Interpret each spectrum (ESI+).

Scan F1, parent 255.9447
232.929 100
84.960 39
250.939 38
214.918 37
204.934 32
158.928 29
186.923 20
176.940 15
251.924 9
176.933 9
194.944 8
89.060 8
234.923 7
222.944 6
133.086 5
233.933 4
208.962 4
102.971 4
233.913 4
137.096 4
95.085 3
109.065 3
Reads as inorganic or metal-containing ion. tR 505 s.

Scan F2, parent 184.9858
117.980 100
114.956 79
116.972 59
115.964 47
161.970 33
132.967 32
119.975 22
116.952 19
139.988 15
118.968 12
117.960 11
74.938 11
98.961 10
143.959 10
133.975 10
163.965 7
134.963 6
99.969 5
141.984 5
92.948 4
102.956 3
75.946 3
Reads as inorganic or metal-containing ion. tR 499 s.

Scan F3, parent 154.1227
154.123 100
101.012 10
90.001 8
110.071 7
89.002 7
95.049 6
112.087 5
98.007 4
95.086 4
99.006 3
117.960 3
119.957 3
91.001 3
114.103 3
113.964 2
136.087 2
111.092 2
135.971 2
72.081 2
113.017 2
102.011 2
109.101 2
Best ion formula, uncertain: C9H16NO+. Another ion of the same compound would help confirm this. tR 498 s.

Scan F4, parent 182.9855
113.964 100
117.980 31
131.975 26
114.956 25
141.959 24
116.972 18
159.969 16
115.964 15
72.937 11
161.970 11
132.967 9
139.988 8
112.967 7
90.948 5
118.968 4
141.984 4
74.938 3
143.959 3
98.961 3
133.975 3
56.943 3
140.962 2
Reads as inorganic or metal-containing ion. tR 501 s.

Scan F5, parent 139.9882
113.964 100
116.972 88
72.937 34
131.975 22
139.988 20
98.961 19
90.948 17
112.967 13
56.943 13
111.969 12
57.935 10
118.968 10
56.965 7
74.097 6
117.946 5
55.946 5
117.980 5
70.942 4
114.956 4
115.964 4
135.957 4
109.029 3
Reads as inorganic or metal-containing ion. tR 504 s.

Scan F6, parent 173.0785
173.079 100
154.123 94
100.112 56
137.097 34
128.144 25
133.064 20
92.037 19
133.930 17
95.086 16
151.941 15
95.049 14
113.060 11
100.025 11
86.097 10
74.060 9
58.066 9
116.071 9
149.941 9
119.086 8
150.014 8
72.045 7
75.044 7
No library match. No confident formula. Fragments with one fitting formula: 116.071 C5H10NO2+, 75.044 C3H7O2+. tR 500 s.

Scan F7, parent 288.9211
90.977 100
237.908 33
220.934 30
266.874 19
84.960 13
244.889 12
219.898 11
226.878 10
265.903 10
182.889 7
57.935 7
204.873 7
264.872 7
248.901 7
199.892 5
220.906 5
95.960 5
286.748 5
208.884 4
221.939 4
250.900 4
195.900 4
Reads as inorganic or metal-containing ion. This scan alone may not settle the call. tR 504 s.

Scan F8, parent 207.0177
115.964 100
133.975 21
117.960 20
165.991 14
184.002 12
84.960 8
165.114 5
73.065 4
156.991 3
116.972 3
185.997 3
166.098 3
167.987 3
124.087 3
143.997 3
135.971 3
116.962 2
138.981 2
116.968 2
Reads as inorganic or metal-containing ion. tR 499 s.

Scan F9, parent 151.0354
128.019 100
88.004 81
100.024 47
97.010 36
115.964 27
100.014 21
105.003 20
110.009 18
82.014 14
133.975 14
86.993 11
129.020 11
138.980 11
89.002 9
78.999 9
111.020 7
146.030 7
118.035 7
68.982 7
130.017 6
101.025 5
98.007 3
Probably not a sample metabolite as such: magnesium adduct ion, MgC5H7N2O2+. This scan alone may not settle the call. tR 501 s.

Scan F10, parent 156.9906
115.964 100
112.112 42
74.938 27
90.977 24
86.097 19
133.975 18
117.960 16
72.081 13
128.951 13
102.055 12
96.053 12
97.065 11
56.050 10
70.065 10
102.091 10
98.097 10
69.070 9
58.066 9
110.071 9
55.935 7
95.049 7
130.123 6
Reads as inorganic or metal-containing ion. This scan alone may not settle the call. tR 501 s.

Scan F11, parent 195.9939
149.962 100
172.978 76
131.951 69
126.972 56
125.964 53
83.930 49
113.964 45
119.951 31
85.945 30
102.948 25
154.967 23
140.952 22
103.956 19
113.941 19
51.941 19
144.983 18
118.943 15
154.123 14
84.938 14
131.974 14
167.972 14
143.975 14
Reads as inorganic or metal-containing ion. tR 503 s.

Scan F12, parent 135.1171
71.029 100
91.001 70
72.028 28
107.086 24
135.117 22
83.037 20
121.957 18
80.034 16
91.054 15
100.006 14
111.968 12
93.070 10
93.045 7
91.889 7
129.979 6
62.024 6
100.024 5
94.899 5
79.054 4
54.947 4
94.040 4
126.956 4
Best ion formula, uncertain: C10H15+. May be an in-source fragment. Much of the strong signal is not assigned to this ion. tR 502 s.

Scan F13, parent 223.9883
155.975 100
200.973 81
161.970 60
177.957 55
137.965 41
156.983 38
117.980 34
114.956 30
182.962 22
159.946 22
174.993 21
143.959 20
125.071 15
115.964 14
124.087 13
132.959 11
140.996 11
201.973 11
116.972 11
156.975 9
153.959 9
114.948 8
Reads as inorganic or metal-containing ion. tR 498 s.

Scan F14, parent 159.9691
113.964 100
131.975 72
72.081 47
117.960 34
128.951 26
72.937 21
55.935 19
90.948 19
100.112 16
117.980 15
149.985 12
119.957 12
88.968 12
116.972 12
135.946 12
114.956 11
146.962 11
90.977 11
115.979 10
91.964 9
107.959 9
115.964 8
Reads as inorganic or metal-containing ion. tR 502 s.

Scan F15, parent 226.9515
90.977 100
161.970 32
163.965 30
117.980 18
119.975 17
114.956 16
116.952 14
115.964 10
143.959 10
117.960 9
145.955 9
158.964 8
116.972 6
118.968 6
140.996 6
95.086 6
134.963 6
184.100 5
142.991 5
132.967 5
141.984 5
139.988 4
Reads as inorganic or metal-containing ion. tR 500 s.

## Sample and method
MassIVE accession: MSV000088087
